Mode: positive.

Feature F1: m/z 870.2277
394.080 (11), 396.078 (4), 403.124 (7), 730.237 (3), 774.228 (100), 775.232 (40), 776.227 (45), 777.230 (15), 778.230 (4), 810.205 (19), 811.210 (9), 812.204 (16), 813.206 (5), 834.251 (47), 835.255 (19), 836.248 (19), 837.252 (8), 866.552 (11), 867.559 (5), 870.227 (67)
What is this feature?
Mass differences fit HCl to 834.251, C2H4O2 to 810.205. Observed at 3.6 min.

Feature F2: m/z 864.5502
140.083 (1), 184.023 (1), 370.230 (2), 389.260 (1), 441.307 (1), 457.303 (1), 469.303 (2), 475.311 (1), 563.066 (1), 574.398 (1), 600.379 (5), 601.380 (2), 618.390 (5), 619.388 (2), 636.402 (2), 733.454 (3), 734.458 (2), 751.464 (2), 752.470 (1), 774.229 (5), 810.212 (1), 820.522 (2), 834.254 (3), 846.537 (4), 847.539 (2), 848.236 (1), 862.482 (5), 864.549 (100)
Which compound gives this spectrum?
Mass differences fit H2O to 846.537. Observed at 3.6 min.

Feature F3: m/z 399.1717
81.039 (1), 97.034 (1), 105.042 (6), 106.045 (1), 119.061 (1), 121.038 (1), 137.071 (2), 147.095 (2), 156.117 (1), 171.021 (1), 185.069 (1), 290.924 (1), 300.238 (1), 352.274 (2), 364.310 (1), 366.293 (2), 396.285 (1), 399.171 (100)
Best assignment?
Fragments with one fitting formula: 137.071 C7H9N2O+, 119.061 C7H7N2+. Observed at 3.7 min.

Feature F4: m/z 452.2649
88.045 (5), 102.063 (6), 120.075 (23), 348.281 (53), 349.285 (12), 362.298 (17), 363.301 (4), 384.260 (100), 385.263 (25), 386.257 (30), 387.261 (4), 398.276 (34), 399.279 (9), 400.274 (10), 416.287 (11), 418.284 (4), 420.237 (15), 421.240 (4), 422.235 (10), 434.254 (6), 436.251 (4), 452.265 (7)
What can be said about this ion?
Mass differences fit CH4O to 420.237, HCl to 416.287. Observed at 3.9 min.

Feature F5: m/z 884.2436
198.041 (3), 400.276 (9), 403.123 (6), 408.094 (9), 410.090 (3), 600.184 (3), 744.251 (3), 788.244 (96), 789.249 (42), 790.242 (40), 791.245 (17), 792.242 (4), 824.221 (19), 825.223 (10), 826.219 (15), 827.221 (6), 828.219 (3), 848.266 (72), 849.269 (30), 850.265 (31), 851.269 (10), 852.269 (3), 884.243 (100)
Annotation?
Mass differences fit HCl to 848.266, C2H4O2 to 824.221. Observed at 3.9 min.

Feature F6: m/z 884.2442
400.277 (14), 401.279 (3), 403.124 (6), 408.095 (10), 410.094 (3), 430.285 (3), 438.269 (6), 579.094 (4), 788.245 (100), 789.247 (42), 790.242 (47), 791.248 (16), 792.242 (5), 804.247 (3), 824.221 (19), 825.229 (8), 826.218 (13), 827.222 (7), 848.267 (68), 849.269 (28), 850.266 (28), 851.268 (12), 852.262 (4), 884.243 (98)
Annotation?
Mass differences fit HCl to 848.267, C2H4O2 to 824.221. Observed at 4.0 min.

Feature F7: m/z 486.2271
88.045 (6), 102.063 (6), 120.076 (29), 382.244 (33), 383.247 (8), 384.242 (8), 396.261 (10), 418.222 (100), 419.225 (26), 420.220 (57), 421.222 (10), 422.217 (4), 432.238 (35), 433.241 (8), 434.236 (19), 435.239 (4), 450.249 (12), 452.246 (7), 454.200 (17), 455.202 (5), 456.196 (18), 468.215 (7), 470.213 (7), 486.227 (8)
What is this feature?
Mass differences fit CH4O to 454.200, HCl to 450.249. Observed at 4.2 min.

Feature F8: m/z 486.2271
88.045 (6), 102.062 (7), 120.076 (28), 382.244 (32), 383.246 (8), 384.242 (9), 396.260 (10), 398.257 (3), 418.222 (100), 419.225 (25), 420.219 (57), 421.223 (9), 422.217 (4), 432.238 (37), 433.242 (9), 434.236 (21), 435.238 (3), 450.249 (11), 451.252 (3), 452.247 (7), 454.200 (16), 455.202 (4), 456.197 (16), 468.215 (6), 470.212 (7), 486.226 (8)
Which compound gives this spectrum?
Mass differences fit CH4O to 454.200, HCl to 450.249. Observed at 4.2 min.

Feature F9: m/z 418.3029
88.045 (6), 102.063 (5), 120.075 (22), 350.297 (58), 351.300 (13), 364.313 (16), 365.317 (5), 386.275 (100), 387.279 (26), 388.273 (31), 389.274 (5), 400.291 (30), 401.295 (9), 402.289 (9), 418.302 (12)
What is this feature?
Mass differences fit H2O to 400.291, CH4O to 386.275. Observed at 4.4 min.

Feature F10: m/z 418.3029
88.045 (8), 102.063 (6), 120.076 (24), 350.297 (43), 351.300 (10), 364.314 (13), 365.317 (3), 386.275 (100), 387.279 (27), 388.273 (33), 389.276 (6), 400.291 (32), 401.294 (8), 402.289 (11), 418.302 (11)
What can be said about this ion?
Mass differences fit H2O to 400.291, CH4O to 386.275. Observed at 4.4 min.

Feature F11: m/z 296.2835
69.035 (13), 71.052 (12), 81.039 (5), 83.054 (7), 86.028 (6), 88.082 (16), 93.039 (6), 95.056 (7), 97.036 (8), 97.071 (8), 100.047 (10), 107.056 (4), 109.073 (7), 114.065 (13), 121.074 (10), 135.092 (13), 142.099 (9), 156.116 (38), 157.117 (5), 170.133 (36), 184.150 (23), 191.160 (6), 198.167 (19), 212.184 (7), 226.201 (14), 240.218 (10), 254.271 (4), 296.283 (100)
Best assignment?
Not annotated. Observed at 4.4 min.

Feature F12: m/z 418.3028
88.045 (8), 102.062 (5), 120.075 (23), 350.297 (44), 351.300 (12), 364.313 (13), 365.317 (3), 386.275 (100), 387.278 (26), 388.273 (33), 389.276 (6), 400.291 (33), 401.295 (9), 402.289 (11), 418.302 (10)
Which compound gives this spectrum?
Mass differences fit H2O to 400.291, CH4O to 386.275. Observed at 4.4 min.

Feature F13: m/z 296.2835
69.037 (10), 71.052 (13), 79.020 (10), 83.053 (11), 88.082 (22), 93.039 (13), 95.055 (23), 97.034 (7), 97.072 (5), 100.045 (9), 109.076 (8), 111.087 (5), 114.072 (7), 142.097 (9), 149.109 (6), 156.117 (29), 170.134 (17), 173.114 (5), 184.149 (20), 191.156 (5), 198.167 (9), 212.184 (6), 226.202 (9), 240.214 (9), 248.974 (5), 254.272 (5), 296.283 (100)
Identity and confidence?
Mass differences fit C2H2O to 254.272. Observed at 4.4 min.

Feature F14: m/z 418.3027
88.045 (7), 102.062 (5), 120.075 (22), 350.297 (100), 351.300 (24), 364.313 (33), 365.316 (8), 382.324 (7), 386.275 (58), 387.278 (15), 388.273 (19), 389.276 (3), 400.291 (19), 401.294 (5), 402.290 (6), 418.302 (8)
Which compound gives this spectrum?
Mass differences fit H2O to 400.291, CH4O to 386.275. Observed at 4.5 min.

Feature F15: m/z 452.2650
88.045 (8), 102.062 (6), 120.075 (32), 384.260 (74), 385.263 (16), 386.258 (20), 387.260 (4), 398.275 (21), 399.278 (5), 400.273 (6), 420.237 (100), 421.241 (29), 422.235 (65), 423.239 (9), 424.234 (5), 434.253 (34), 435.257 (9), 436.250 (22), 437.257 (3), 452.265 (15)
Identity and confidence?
Mass differences fit H2O to 434.253, CH4O to 420.237. Observed at 4.6 min.

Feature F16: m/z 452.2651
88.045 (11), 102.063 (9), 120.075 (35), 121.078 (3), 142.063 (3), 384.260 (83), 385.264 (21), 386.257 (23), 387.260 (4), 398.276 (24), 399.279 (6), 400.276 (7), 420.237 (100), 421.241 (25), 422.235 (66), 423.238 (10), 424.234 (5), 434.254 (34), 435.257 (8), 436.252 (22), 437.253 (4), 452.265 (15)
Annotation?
Mass differences fit H2O to 434.254, CH4O to 420.237. Observed at 4.6 min.

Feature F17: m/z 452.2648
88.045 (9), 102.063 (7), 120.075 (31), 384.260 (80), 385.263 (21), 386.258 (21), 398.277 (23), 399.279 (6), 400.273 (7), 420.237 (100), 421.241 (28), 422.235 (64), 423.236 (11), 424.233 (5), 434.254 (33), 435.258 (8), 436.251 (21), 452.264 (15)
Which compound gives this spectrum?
Mass differences fit H2O to 434.254, CH4O to 420.237. Observed at 4.6 min.

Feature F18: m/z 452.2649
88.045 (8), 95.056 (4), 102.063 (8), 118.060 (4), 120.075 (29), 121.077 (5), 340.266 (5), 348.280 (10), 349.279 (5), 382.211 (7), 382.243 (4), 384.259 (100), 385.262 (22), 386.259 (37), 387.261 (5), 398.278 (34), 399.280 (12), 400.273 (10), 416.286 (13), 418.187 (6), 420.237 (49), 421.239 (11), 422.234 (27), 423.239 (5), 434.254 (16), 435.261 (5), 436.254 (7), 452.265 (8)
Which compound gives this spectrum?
Mass differences fit H2O to 434.254, CH4O to 420.237. Observed at 4.7 min.

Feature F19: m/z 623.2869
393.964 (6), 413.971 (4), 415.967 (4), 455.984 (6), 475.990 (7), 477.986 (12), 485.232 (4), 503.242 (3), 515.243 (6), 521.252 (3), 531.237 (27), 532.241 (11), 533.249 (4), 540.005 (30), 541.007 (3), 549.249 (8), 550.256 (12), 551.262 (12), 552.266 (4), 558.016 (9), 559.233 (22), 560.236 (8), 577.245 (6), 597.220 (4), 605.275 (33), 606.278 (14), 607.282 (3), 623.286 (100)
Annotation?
Mass differences fit H2O to 605.275, C2H6O to 577.245. Observed at 4.8 min.

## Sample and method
Source: Lyngbya sp.
Instrument: impact HD
This injection: setting: Puerto Rico; material: cyanobacterial biomass; extract: dichloromethane-methanol (2:1)
Study: Moorena bouillonii extracts
